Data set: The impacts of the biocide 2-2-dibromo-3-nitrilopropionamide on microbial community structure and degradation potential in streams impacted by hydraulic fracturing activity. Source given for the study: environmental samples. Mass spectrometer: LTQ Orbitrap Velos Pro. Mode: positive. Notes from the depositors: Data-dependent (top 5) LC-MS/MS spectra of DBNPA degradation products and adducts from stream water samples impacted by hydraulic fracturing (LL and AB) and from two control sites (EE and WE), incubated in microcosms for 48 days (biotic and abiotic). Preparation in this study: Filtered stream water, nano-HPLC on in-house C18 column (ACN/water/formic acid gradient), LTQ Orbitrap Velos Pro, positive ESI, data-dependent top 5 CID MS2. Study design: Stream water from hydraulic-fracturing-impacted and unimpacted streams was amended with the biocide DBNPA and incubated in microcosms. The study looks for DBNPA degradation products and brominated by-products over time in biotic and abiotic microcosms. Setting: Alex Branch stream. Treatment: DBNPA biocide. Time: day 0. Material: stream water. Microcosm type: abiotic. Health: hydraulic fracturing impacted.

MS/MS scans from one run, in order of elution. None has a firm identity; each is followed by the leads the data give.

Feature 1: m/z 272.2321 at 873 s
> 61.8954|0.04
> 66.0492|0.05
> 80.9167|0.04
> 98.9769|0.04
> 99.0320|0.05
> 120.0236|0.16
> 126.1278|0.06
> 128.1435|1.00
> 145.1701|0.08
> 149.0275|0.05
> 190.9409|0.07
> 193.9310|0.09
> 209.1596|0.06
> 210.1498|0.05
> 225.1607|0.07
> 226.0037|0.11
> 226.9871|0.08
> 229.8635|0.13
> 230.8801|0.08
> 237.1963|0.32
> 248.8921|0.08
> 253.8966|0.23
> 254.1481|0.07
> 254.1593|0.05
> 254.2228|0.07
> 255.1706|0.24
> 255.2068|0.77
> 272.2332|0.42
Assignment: Neutral losses: NH3 to 255.2068, H2O + NH3 to 237.1963. Formula candidates: C14H30N3O2+ 0.85. If right, neutral C14H29N3O2, [M+H]+. Assuming C14H30N3O2+: peaks explained: 255.2068 C14H27N2O2+, 254.2228 C14H28N3O+, 237.1963 C14H25N2O+, 145.1701 C8H21N2+, 128.1435 C8H18N+, 126.1278 C8H16N+. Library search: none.

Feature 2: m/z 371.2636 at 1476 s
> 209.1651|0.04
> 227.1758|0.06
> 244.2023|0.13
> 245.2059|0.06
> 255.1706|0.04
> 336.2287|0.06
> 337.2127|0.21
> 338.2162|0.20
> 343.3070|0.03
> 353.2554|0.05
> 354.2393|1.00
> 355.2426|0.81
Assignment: Likely formula C18H34N4O4 ([M+H]+, ion C18H35N4O4+). Much of the strong signal is not assigned to this ion.

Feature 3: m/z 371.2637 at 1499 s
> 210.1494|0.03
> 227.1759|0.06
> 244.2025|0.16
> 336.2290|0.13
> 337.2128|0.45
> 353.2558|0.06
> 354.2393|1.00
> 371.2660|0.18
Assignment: [M+H]+ of C18H34N4O4; a weak lead is N'-[6-[(6-amino-6-oxohexanoyl)amino]hexyl]hexanediamide, NC(=O)CCCCC(=O)NCCCCCCNC(=O)CCCCC(N)=O or something close to it. Confidence 0.50.
Candidates for C18H34N4O4 [M+H]+, with the chance of each: N'-[6-[(6-amino-6-oxohexanoyl)amino]hexyl]hexanediamide, NC(=O)CCCCC(=O)NCCCCCCNC(=O)CCCCC(N)=O (39%) | something else (61%)
Peaks: 227.1759: C12H23N2O2+ (loss of C6H12N2O2) | 244.2025: C12H26N3O2+ (loss of C6H9NO2) | 336.2290: C18H30N3O3+ (loss of H2O + NH3) | 353.2558: C18H33N4O3+ (loss of H2O) | 354.2393: C18H32N3O4+ (loss of NH3) | 371.2660: precursor

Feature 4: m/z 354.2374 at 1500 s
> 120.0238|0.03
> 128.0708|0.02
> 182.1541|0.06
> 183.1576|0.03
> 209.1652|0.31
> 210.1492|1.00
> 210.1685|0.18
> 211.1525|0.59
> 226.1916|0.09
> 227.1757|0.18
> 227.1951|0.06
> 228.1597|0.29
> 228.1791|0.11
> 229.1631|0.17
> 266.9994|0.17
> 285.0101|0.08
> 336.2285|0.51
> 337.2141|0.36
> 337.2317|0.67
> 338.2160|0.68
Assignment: Likely formula C18H31N3O4 ([M+H]+, ion C18H32N3O4+). Confidence 0.82.
Candidates for C18H31N3O4 [M+H]+, with the chance of each: O=C1CCCCC(=O)NC(=O)CCCCC(=O)NCCCCCCN1 (in silico) (11%) | something else (89%)
Peaks: 182.1541: C11H20NO+ (loss of C7H12N2O3) | 209.1652: C12H21N2O+ (loss of C6H11NO3) | 210.1492: C12H20NO2+ (loss of C6H12N2O2) | 226.1916: C12H24N3O+ (loss of C6H8O3) | 227.1757: C12H23N2O2+ (loss of C6H9NO2) | 228.1597: C12H22NO3+ (loss of C6H10N2O) | 336.2285: C18H30N3O3+ (loss of H2O) | 337.2141: C18H29N2O4+ (loss of NH3)

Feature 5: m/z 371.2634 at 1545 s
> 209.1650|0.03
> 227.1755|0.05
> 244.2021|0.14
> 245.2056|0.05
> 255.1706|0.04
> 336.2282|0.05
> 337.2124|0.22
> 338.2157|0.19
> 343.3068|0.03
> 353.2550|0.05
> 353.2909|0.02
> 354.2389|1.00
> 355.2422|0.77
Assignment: Likely formula C18H34N4O4 ([M+H]+, ion C18H35N4O4+). Much of the strong signal is not assigned to this ion.

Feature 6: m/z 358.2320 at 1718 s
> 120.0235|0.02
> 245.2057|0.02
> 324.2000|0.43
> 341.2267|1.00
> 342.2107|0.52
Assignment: Best ion formula, uncertain: C17H32N3O5+. A better scan would help confirm this. Much of the strong signal is not assigned to this ion.

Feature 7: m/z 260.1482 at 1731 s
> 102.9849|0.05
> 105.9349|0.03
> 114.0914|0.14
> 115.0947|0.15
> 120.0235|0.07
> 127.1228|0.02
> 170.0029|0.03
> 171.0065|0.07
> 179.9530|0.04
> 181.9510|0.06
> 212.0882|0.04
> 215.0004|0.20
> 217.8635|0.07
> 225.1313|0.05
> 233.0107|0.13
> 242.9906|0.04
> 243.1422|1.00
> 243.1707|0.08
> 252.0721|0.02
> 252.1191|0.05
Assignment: Best ion formula, uncertain: C12H22NO5+. This ion alone may not settle the call. Much of the strong signal is not assigned to this ion.

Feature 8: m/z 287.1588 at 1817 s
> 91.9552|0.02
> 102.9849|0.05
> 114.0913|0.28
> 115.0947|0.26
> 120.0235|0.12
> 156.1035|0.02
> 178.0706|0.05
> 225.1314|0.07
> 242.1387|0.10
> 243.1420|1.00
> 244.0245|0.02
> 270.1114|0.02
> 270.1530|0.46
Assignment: Best ion formula, uncertain: C13H23N2O5+. A better scan would help confirm this. Much of the strong signal is not assigned to this ion.

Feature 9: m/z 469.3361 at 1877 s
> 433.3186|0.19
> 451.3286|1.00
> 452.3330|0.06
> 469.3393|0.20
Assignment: Best ion formula, uncertain: C24H45N4O5+. Confidence 0.57.
Peaks: 433.3186: C24H41N4O3+ (loss of 2 H2O) | 451.3286: C24H43N4O4+ (loss of H2O) | 469.3393: precursor

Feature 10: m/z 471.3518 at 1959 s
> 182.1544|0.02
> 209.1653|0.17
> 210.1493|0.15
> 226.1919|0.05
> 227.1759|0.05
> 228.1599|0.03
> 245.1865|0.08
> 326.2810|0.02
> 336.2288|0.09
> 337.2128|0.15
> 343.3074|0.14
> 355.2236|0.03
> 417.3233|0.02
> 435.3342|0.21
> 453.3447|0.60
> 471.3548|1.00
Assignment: Likely NCCCCCCNC(=O)CCCCC(=O)NCCCCCCNC(=O)CCCCC(=O)O (C24H46N4O5, [M+H]+). Confidence 0.75.
Candidates for C24H46N4O5 [M+H]+, with the chance of each: NCCCCCCNC(=O)CCCCC(=O)NCCCCCCNC(=O)CCCCC(=O)O (75%) | something else (25%)
Peaks: 209.1653: C12H21N2O+ | 210.1493: C12H20NO2+ | 226.1919: C12H24N3O+ | 227.1759: C12H23N2O2+ from *C(=O)CCCCC(=O)NCCCCCCN | 228.1599: C12H22NO3+ from *CCCCCCNC(=O)CCCCC(=O)O | 245.1865: C12H25N2O3+ from *NCCCCCCNC(=O)CCCCC(=O)O | 336.2288: C20H32O4+• | 343.3074: C18H39N4O2+ from *NCCCCCCNC(=O)CCCCC(=O)NCCCCCCN | 355.2236: C18H31N2O5+ from *C(=O)CCCCC(=O)NCCCCCCNC(=O)CCCCC(=O)O | 435.3342: C24H43N4O3+ (loss of 2 H2O) | 453.3447: C24H45N4O4+ (loss of H2O) | 471.3548: precursor

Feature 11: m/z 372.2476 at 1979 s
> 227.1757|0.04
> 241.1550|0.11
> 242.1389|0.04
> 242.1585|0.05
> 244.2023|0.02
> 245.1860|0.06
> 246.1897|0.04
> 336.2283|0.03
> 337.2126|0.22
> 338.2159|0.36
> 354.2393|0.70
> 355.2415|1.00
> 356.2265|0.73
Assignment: Ion formula C18H34N3O5+; adduct and structure open. A better scan would help confirm this. Much of the strong signal is not assigned to this ion.

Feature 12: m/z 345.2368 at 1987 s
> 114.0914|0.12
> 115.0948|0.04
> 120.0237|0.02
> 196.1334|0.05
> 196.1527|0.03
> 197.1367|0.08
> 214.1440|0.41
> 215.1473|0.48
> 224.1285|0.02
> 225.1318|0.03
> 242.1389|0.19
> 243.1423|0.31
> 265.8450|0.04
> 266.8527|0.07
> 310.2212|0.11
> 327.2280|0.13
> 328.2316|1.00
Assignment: Best ion formula, uncertain: C17H33N2O5+. A better scan would help confirm this. Much of the strong signal is not assigned to this ion.

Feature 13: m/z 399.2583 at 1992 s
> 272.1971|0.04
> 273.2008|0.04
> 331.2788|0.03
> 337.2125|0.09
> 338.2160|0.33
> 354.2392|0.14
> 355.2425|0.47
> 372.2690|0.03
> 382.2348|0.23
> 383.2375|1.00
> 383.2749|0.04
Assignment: Ion formula C19H35N4O5+; adduct and structure open. A better scan would help confirm this. Much of the strong signal is not assigned to this ion.

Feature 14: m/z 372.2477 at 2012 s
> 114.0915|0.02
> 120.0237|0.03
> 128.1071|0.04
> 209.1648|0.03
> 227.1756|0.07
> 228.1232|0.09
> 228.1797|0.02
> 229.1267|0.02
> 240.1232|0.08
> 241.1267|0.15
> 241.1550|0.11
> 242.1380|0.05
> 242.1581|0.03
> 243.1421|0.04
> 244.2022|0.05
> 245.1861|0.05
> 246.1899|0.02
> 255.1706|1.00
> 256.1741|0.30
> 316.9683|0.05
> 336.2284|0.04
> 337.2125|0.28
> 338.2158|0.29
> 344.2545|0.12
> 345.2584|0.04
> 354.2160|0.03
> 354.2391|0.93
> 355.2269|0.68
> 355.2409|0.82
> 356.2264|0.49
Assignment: Likely formula C18H33N3O5 ([M+H]+, ion C18H34N3O5+). Much of the strong signal is not assigned to this ion.

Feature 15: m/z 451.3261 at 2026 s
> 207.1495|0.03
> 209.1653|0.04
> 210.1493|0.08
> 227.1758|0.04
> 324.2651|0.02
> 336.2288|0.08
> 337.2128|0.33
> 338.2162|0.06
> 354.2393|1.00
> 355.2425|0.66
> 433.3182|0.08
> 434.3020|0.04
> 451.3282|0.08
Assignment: Best ion formula, uncertain: C24H43N4O4+. Confidence 0.80.
Candidates for C24H42N4O4 [M+H]+, with the chance of each: O=C1CCCCC(=O)NCCCCCCNC(=O)CCCCC(=O)NCCCCC=CN1 (in silico) (11%) | something else (89%)
Peaks: 210.1493: C12H20NO2+ | 227.1758: C12H23N2O2+ | 336.2288: C18H30N3O3+ (loss of C6H13NO) | 337.2128: C18H29N2O4+ (loss of C6H14N2) | 354.2393: C18H32N3O4+ (loss of C6H11N) | 433.3182: C24H41N4O3+ (loss of H2O) | 451.3282: precursor

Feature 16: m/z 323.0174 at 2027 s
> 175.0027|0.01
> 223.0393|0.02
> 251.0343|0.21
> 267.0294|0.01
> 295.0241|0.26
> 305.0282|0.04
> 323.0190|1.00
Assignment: Neutral losses: CO to 295.0241. Formula candidates: C9H11N2O9S+ 0.19; C11H8N4O6P+ 0.10. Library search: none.
